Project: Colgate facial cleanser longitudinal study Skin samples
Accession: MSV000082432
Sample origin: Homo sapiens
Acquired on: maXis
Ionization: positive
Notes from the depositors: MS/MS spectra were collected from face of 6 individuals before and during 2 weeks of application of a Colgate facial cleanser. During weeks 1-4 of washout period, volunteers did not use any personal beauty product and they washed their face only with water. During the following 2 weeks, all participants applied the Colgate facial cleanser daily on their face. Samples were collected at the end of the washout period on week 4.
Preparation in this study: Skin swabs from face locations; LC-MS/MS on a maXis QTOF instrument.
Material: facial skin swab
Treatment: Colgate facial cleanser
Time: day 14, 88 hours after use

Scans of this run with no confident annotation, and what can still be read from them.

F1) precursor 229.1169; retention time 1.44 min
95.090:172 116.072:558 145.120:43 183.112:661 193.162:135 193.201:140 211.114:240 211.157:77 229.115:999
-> Precursor loses CH2O2 to 183.112. Composition C10H17N2O4+; not identified further. This scan alone may not settle the call.

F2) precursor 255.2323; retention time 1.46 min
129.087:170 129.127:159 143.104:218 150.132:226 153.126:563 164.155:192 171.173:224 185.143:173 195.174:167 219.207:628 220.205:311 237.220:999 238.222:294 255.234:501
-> Precursor loses H2O to 237.220. Formula: undetermined. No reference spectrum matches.

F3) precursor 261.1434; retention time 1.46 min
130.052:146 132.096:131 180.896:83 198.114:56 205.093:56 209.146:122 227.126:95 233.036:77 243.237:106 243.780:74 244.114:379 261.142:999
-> Composition C11H21N2O5+; not identified further. This scan alone may not settle the call.

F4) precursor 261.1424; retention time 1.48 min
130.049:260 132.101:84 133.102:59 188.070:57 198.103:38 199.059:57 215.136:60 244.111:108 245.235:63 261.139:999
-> Precursor loses CH2O2 to 215.136, C5H7NO3 to 132.101. Small ions: 130.049 C5H8NO3+. Formula: undetermined. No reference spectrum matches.

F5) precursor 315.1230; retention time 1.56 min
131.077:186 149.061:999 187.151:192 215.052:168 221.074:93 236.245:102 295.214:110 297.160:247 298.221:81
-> Best ion formula, uncertain: C18H19O5+. This scan alone may not settle the call.

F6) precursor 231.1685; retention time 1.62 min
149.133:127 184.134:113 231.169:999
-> Best ion formula, uncertain: C11H23N2O3+. This scan alone may not settle the call.

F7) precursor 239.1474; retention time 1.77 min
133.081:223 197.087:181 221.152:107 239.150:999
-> Composition C10H23O6+; not identified further. This scan alone may not settle the call.

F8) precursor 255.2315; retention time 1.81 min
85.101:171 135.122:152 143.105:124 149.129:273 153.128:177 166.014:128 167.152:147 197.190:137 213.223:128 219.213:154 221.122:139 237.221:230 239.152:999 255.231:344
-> Precursor loses H2O to 237.221. Best ion formula, uncertain: C16H31O2+. Much of the strong signal is not assigned to this ion.
